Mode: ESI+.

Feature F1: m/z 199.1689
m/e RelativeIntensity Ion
54.9118 2
65.9458 3
69.0699 65 C5H9+ (C7H14O2 lost)
71.0929 2
100.1030 3
111.1168 100 C8H15+ (C4H8O2 lost)
Ion C12H23O2+, likely [M+H]+ of C12H22O2; structure open. Elutes at 19.6 min.
Chance of each structure for C12H22O2 [M+H]+: 21% 1-Octen-3-yl butyrate, C=CC(CCCCC)OC(=O)CCC; 79% none of these

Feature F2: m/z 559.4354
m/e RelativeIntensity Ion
189.1641 2
213.1640 11 C16H21+
231.1745 29 C16H23O+
305.2109 5 C19H29O3+
311.2581 71 C19H35O3+
325.2752 2
391.2843 8 C24H39O4+ (C11H20O lost)
405.3395 2
449.3777 6 C32H49O+ (C3H10O4 lost)
467.3883 31 C32H51O2+ (C3H8O3 lost)
468.3905 3
485.3995 10 C32H53O3+ (C3H6O2 lost)
541.4243 100 C35H57O4+ (H2O lost)
542.4286 5
Best ion formula, uncertain: C35H59O5+. Elutes at 21.6 min.

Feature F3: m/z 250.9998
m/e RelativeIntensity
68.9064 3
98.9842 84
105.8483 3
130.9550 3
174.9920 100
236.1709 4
Best ion formula, uncertain: C6H14Cl2O4P+. Elutes at 18.5 min.
Chance of each structure for C6H13Cl2O4P [M+H]+: 46% Bis-(1-chloro-2-propyl) phosphate, CC(CCl)OP(=O)(O)OC(C)CCl; 54% none of these

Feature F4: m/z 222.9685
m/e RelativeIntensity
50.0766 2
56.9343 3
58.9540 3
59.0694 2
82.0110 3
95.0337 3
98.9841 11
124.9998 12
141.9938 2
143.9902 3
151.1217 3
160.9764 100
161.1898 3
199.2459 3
Best ion formula, uncertain: C4H10Cl2O4P+. Possibly formed in the source. Elutes at 18.8 min.

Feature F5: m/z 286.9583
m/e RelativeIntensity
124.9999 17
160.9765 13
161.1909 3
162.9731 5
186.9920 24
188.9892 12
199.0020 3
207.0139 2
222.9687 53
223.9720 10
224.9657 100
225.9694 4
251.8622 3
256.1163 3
Composition C6H13Cl3O4P+; not identified further. The selected precursor is its M+2 isotope peak. Elutes at 18.8 min.

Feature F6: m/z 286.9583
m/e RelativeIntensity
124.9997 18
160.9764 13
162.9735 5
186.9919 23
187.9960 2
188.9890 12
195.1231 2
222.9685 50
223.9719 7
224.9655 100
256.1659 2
Composition C6H13Cl3O4P+; not identified further. The selected precursor is its M+2 isotope peak. Elutes at 18.7 min.

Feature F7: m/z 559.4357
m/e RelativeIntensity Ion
199.0083 4
213.1633 12 C16H21+
231.1742 27 C16H23O+
256.1032 3
305.2111 5 C19H29O3+
311.2575 70 C19H35O3+
328.9720 4
447.7688 6
449.3760 5
467.3874 31 C32H51O2+ (C3H8O3 lost)
468.3925 4
485.3979 11 C32H53O3+ (C3H6O2 lost)
541.4230 100
542.4255 17
Composition C35H59O5+; not identified further. Likely class: Glycerolipids. Elutes at 20.3 min.

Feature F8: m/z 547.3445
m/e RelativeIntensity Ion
256.0814 3
256.1985 2
335.4073 3
387.2330 3
389.2508 4
391.2843 8 C24H39O4+ (C2H13NaO6 lost)
429.2815 14 C21H42NaO7+ (C5H10O3 lost)
430.2826 4
445.2765 4 C21H42NaO8+ (C5H10O2 lost)
447.2912 4
447.7332 3
487.3230 100 C24H48NaO8+ (C2H4O2 lost)
488.3267 24
547.3434 26 C26H52NaO10+ (precursor)
Best ion formula, uncertain: C26H52NaO10+. Elutes at 17.9 min.
Chance of each structure for C26H52O10 [M+Na]+: 13% CC(=O)OC(C)COC(C)COC(C)COC(C)COC(C)COC(C)COC(C)COC(C)CO (in silico); 3% CC(=O)OCC(C)OCC(C)OCC(C)OCC(C)OCC(C)OCC(C)OCC(C)OCC(C)O (in silico); 84% none of these

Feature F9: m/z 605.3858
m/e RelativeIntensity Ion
231.2684 2
331.2091 3
391.2843 13
429.2818 4 C21H42NaO7+ (C8H16O4 lost)
430.2784 3
445.2745 3
447.7471 3
487.3240 41 C24H48NaO8+ (C5H10O3 lost)
488.3281 9
515.3207 4
533.3256 6
545.3654 100 C27H54NaO9+ (C2H4O2 lost)
546.3685 32
605.3863 41 C29H58NaO11+ (precursor)
Best ion formula, uncertain: C29H58NaO11+. Elutes at 19.4 min.
Chance of each structure for C29H58O11 [M+Na]+: 14% CC(=O)OC(C)COC(C)COC(C)COC(C)COC(C)COC(C)COC(C)COC(C)COC(C)CO (in silico); 86% none of these

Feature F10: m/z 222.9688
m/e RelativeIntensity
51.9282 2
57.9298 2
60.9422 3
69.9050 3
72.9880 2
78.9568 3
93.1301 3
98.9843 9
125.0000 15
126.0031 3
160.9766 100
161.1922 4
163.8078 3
Best ion formula, uncertain: C4H10Cl2O4P+. Possibly formed in the source. Elutes at 19.4 min.

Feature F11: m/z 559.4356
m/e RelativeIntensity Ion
159.1102 6
213.1644 11 C16H21+
231.1742 33 C16H23O+
256.0913 6
311.2581 73 C19H35O3+
391.2843 26 C24H39O4+ (C11H20O lost)
447.7194 6
449.3763 6
467.3878 31 C32H51O2+ (C3H8O3 lost)
468.3899 7
473.0006 6
485.3981 10 C32H53O3+ (C3H6O2 lost)
541.4234 100
542.4254 20
Composition C35H59O5+; not identified further. Elutes at 19.7 min.

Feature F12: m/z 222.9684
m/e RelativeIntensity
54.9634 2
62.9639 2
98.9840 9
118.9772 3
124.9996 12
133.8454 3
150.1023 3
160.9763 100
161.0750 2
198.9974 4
Best ion formula, uncertain: C4H10Cl2O4P+. Possibly formed in the source. Elutes at 19.3 min.

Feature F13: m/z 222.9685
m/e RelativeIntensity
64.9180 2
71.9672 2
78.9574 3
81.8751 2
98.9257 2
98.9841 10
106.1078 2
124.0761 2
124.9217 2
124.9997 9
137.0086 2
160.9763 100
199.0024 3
Best ion formula, uncertain: C4H10Cl2O4P+. Possibly formed in the source. Elutes at 18.5 min.

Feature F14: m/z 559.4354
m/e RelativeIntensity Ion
213.1633 10 C16H21+
231.1739 30 C16H23O+
256.1094 3
305.2111 7 C19H29O3+
311.2573 68 C19H35O3+
391.2843 10 C24H39O4+ (C11H20O lost)
405.3352 3
447.7285 3
449.3758 5
467.3873 31 C32H51O2+ (C3H8O3 lost)
468.3901 3
485.3975 9 C32H53O3+ (C3H6O2 lost)
541.4230 100
542.4256 8
Composition C35H59O5+; not identified further. Elutes at 20.9 min.

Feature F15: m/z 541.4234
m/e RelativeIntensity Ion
198.9824 5
213.1635 8 C16H21+
251.8381 6
256.0932 5
311.2577 19 C19H35O3+
328.9325 5
449.3762 33
450.3806 8
467.3871 100 C32H51O2+ (C3H6O2 lost)
468.3912 19
485.3974 36 C32H53O3+ (C3H4O lost)
486.4009 7
515.4927 5
523.4138 10 C35H55O3+ (H2O lost)
Best ion formula, uncertain: C35H57O4+. Another ion of the same compound would help confirm this. Elutes at 22.1 min.

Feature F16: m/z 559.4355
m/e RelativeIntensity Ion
213.1635 13 C16H21+
231.1740 39 C16H23O+
232.1773 5
305.2106 9 C19H29O3+
311.2574 78 C19H35O3+
312.2608 9
325.2717 3
391.3205 3
449.3767 7 C32H49O+ (C3H10O4 lost)
467.3872 31 C32H51O2+ (C3H8O3 lost)
468.3907 12
485.3977 12 C32H53O3+ (C3H6O2 lost)
541.4234 100
542.4269 31
Composition C35H59O5+; not identified further. Elutes at 22.1 min.

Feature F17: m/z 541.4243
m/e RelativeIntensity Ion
161.1879 9
255.9509 8
256.1151 8
256.1393 11
292.8221 8
293.7885 8
311.2587 18 C19H35O3+
391.2843 41 C24H39O4+ (C11H18 lost)
447.7350 9
449.3765 49 C32H49O+ (C3H8O3 lost)
467.3873 100 C32H51O2+ (C3H6O2 lost)
485.3973 37
520.7227 8
523.4113 19
Best ion formula, uncertain: C35H57O4+. Another ion of the same compound would help confirm this. Elutes at 21.6 min.

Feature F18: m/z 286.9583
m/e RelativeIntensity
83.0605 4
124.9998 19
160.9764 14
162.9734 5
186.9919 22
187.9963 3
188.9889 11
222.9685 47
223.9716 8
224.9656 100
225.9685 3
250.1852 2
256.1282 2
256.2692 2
Composition C6H13Cl3O4P+; not identified further. The selected precursor is its M+2 isotope peak. Elutes at 18.9 min.

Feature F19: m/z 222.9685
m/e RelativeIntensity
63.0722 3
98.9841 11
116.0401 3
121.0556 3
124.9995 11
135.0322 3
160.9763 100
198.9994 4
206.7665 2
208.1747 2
Best ion formula, uncertain: C4H10Cl2O4P+. Possibly formed in the source. Elutes at 18.9 min.

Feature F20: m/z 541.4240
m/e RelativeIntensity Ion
251.8434 7
256.0573 6
293.0205 5
293.1801 6
311.2580 17 C19H35O3+
328.9394 6
373.6859 6
449.3770 45 C32H49O+ (C3H8O3 lost)
450.3802 8
467.3877 100 C32H51O2+ (C3H6O2 lost)
468.3921 20
485.3992 44 C32H53O3+ (C3H4O lost)
486.4041 9
523.4125 10
Best ion formula, uncertain: C35H57O4+. Another ion of the same compound would help confirm this. Elutes at 22.2 min.

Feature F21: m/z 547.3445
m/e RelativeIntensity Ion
371.2384 3
387.2353 3
429.2814 14 C21H42NaO7+ (C5H10O3 lost)
430.2844 3
445.2787 3
447.2888 3
447.7516 2
487.3229 100 C24H48NaO8+ (C2H4O2 lost)
488.3263 24
547.3433 20 C26H52NaO10+ (precursor)
Best ion formula, uncertain: C26H52NaO10+. Elutes at 18.0 min.
Chance of each structure for C26H52O10 [M+Na]+: 13% CC(=O)OC(C)COC(C)COC(C)COC(C)COC(C)COC(C)COC(C)COC(C)CO (in silico); 3% CC(=O)OCC(C)OCC(C)OCC(C)OCC(C)OCC(C)OCC(C)OCC(C)OCC(C)O (in silico); 84% none of these

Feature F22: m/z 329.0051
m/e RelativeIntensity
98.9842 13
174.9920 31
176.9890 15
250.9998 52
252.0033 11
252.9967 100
Best ion formula, uncertain: C9H19Cl3O4P+. The selected precursor is its M+2 isotope peak. Elutes at 18.2 min.

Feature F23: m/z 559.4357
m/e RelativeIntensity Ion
198.9924 5
213.1643 7 C16H21+
231.1741 28 C16H23O+
251.8454 4
256.1449 5
311.2578 73 C19H35O3+
328.9511 5
391.2843 30 C24H39O4+ (C11H20O lost)
447.7368 7
467.3876 30 C32H51O2+ (C3H8O3 lost)
485.3982 6 C32H53O3+ (C3H6O2 lost)
490.4555 5
541.4234 100
542.4244 12
Composition C35H59O5+; not identified further. Elutes at 19.6 min.

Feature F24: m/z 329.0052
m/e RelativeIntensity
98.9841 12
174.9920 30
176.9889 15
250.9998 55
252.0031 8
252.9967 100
Best ion formula, uncertain: C9H19Cl3O4P+. The selected precursor is its M+2 isotope peak. Elutes at 18.4 min.

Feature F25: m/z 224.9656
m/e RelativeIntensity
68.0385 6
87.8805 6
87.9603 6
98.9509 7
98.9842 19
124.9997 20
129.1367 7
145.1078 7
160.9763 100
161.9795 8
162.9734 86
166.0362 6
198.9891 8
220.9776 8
Reads as inorganic or metal-containing ion. Elutes at 17.8 min.

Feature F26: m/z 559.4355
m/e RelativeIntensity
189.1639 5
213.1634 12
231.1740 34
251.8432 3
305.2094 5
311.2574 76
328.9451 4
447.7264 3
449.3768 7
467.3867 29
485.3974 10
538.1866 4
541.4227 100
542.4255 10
Composition C35H59O5+; not identified further. Elutes at 20.4 min.

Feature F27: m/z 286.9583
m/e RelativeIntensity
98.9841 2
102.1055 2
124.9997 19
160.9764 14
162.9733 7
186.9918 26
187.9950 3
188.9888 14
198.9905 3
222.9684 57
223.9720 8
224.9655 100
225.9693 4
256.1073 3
Reads as inorganic or metal-containing ion. Elutes at 19.1 min.

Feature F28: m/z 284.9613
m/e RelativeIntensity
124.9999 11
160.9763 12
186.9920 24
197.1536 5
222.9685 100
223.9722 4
Tentatively Tris(2-chloroethyl) phosphate, O=P(OCCCl)(OCCCl)OCCCl (C6H12Cl3O4P, [M+H]+). Elutes at 20.6 min.
Chance of each structure for C6H12Cl3O4P [M+H]+: 59% Tris(2-chloroethyl) phosphate, O=P(OCCCl)(OCCCl)OCCCl; 41% none of these

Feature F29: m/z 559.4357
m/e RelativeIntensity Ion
189.1637 4
213.1639 9 C16H21+
231.1743 31 C16H23O+
305.2116 5 C19H29O3+
311.2579 74 C19H35O3+
325.2744 3
328.9538 3
391.2843 11 C24H39O4+ (C11H20O lost)
405.3355 3
449.3770 7 C32H49O+ (C3H10O4 lost)
467.3878 29 C32H51O2+ (C3H8O3 lost)
485.3986 8 C32H53O3+ (C3H6O2 lost)
541.4237 100 C35H57O4+ (H2O lost)
542.4255 12
Best ion formula, uncertain: C35H59O5+. Elutes at 21.0 min.

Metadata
Organism: Ascophyllum nodosum
Mass spectrometer: LTQ Orbitrap
Material: seaweed tissue extract
Extract: ethyl acetate
Dataset: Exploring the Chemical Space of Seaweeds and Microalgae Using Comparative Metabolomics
